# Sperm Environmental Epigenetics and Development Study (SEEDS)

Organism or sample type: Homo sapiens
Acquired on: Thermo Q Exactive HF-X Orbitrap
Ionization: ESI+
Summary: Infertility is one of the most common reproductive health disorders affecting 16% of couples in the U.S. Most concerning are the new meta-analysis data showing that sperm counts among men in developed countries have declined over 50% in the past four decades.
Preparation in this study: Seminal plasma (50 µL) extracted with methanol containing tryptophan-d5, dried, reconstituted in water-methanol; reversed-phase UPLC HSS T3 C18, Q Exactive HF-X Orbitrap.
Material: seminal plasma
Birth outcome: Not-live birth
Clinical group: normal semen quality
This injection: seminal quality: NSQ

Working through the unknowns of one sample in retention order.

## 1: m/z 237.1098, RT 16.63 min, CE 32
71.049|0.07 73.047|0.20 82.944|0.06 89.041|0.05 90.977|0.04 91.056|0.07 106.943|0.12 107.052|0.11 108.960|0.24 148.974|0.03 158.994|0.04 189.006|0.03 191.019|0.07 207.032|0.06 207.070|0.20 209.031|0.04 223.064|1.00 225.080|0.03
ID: Reads as siloxane background ion. Estimated probability 0.95. The spectrum may be mixed.

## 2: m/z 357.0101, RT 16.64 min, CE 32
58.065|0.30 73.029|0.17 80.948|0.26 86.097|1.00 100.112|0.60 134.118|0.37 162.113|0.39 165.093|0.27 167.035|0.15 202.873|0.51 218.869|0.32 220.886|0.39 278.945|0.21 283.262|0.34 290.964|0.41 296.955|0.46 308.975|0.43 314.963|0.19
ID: Reads as inorganic or metal-containing ion. Estimated probability 0.80. The spectrum may be mixed.

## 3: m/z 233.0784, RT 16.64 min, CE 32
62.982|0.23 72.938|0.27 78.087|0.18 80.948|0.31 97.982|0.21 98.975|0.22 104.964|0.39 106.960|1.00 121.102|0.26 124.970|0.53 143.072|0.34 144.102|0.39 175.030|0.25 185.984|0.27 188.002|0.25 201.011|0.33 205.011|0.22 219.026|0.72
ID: By mass alone: 144.102 C7H14NO2+, 121.102 C9H13+. The spectrum may be mixed.

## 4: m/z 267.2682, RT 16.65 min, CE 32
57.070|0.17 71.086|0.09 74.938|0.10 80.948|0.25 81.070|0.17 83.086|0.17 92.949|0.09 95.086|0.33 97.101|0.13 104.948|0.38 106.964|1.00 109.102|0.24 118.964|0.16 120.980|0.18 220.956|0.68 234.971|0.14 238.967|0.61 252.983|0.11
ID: Ion formula probably C18H35O+. Some main peaks are unassigned, so the spectrum may be mixed. The spectrum may be mixed.

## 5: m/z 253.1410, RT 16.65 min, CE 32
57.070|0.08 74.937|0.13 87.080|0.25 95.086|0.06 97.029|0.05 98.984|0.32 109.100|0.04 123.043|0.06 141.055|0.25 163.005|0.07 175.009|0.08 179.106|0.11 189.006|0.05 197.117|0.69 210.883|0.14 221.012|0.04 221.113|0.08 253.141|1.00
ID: Ion formula probably C12H22NaO4+. Estimated probability 0.64. The spectrum may be mixed.
Possible structures for C12H22O4 [M+Na]+ (probability): Dodecanedioic acid, O=C(O)CCCCCCCCCCC(=O)O: 40%; none of these: 60%
Annotated peaks: 57.070 C4H9+; 87.080 C5H11O+; 95.086 C7H11+; 97.029 C5H5O2+; 123.043 C5H8NaO2+; 141.055 C7H9O3+; 179.106 C11H15O2+ loss of CH7NaO2; 197.117 C11H17O3+ loss of CH5NaO; 253.141 C12H22NaO4+ (precursor)

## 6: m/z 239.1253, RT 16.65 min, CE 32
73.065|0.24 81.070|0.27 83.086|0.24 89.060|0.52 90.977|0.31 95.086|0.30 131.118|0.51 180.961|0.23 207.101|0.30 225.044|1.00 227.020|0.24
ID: Reads as metal adduct ion. A better scan would help confirm this. Estimated probability 0.90. The spectrum may be mixed.

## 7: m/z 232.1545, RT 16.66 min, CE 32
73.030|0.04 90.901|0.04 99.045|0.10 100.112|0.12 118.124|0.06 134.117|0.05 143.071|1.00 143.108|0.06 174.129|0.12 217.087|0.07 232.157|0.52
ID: Ranked ion formulas (unconfirmed): C11H22NO4+ 0.48. Precursor loses C5H8O4 to 100.112. By mass alone: 143.071 C7H11O3+, 134.117 C6H16NO2+, 100.112 C6H14N+.

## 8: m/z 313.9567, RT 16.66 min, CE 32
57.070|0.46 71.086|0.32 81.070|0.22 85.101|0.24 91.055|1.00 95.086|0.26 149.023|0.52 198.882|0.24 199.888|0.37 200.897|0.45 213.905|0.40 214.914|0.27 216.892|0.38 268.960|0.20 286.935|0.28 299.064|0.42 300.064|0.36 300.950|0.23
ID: By mass alone: 95.086 C7H11+, 91.055 C7H7+, 85.101 C6H13+, 81.070 C6H9+, 71.086 C5H11+, 57.070 C4H9+. Commonly read as 91.055 (benzyl or tropylium), though other structures fit. The spectrum may be mixed.

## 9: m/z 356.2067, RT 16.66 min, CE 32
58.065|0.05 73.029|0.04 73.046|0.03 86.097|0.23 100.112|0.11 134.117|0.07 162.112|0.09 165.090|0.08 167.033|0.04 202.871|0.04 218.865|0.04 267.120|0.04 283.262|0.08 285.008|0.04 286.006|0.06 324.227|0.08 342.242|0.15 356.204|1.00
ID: By mass alone: 134.117 C6H16NO2+, 100.112 C6H14N+, 86.097 C5H12N+, 73.029 C3H5O2+, 58.065 C3H8N+. Commonly read as 86.097 (leucine or isoleucine immonium), though other structures fit.

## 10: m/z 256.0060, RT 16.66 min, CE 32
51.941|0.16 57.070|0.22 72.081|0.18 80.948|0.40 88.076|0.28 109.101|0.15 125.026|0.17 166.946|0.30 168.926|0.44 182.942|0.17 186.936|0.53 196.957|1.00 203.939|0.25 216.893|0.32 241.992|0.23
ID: Reads as inorganic or metal-containing ion. Estimated probability 0.80.

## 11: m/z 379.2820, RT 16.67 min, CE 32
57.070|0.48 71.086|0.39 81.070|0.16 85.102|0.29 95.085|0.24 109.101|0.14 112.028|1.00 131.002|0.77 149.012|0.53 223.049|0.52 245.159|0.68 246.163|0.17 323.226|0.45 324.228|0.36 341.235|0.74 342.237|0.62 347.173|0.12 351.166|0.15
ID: Ion formula probably C21H40NaO4+. This ion alone may not settle the call. The spectrum may be mixed.

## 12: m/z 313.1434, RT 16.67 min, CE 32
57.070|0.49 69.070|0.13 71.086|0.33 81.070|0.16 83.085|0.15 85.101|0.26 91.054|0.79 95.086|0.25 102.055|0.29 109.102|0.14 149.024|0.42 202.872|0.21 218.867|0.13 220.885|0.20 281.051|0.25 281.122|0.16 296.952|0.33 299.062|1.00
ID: By mass alone: 109.102 C8H13+, 102.055 C4H8NO2+, 95.086 C7H11+, 91.054 C7H7+, 85.101 C6H13+, 83.085 C6H11+, 81.070 C6H9+, 71.086 C5H11+, 69.070 C5H9+, 57.070 C4H9+. Commonly read as 91.054 (benzyl or tropylium), though other structures fit. The spectrum may be mixed.

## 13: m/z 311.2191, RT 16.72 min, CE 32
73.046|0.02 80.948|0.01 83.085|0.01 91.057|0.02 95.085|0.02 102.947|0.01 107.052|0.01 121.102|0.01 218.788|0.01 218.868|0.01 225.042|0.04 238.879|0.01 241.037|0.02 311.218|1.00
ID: Reads as siloxane background ion. Estimated probability 0.95.

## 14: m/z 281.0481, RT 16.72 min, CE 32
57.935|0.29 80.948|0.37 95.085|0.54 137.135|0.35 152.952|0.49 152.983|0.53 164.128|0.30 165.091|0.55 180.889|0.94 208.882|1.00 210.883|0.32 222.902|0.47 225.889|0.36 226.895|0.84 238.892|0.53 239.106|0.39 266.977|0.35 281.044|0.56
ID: Reads as inorganic or metal-containing ion. Estimated probability 0.80.

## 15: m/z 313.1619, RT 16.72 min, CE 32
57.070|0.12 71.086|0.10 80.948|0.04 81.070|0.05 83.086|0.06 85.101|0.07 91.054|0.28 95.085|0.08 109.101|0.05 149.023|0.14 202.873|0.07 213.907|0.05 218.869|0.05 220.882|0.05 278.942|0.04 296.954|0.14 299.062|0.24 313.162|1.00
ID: By mass alone: 109.101 C8H13+, 95.085 C7H11+, 91.054 C7H7+, 85.101 C6H13+, 83.086 C6H11+, 81.070 C6H9+, 71.086 C5H11+, 57.070 C4H9+. Commonly read as 91.054 (benzyl or tropylium), though other structures fit. The spectrum may be mixed.
